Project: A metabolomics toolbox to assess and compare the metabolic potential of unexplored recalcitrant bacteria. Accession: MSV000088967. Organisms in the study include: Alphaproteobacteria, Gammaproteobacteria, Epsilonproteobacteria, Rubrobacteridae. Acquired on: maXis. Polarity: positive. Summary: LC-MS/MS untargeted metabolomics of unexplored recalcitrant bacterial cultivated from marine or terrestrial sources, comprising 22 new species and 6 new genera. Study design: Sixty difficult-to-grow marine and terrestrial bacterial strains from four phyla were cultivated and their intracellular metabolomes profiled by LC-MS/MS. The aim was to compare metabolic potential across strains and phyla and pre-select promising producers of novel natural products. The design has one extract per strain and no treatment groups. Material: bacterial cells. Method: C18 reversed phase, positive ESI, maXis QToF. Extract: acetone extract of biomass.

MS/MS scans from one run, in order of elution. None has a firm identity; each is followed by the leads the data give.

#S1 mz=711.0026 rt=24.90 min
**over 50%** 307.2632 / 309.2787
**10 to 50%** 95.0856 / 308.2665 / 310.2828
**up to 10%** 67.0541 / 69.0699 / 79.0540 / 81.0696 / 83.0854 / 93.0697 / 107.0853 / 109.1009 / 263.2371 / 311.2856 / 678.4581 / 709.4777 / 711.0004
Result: Small ions: 95.0856 C7H11+, 83.0854 C6H11+, 81.0696 C6H9+, 69.0699 C5H9+, 67.0541 C5H7+. No formula scored well. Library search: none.

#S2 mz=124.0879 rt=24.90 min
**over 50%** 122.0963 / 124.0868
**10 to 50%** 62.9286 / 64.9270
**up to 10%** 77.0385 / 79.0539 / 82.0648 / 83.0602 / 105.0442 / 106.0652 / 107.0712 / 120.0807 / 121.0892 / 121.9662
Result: Ion formula probably C6H10N3+.

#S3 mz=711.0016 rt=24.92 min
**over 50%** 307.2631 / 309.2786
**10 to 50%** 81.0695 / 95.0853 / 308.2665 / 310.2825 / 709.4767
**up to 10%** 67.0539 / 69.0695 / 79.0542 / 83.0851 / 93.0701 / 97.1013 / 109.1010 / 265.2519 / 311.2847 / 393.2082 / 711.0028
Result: Small ions: 109.1010 C8H13+, 95.0853 C7H11+, 81.0695 C6H9+, 69.0695 C5H9+, 67.0539 C5H7+. No formula scored well. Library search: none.

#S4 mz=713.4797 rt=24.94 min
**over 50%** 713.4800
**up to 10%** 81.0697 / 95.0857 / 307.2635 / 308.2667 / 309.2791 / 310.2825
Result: Small ions: 95.0857 C7H11+, 81.0697 C6H9+. No formula scored well. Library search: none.

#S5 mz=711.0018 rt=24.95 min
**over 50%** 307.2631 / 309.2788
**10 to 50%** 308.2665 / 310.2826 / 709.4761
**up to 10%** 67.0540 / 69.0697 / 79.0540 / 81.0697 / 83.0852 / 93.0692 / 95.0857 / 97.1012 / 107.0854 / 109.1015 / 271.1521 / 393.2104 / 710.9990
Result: Small ions: 95.0857 C7H11+, 81.0697 C6H9+, 67.0540 C5H7+. No formula scored well. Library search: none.

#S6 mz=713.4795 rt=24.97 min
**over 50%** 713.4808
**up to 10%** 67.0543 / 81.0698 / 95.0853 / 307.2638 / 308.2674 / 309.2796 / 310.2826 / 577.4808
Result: Small ions: 95.0853 C7H11+, 81.0698 C6H9+, 67.0543 C5H7+. No formula scored well. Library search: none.

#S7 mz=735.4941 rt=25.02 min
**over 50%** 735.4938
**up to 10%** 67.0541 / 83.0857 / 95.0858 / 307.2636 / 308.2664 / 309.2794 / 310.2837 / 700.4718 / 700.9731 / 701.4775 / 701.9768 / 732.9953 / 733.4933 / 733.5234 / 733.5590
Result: Small ions: 95.0858 C7H11+, 83.0857 C6H11+, 67.0541 C5H7+. No formula scored well. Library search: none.

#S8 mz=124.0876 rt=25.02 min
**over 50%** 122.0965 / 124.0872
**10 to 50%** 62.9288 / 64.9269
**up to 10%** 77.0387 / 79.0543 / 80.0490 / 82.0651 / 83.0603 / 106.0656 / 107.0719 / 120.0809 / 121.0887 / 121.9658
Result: Ion formula probably C6H10N3+.
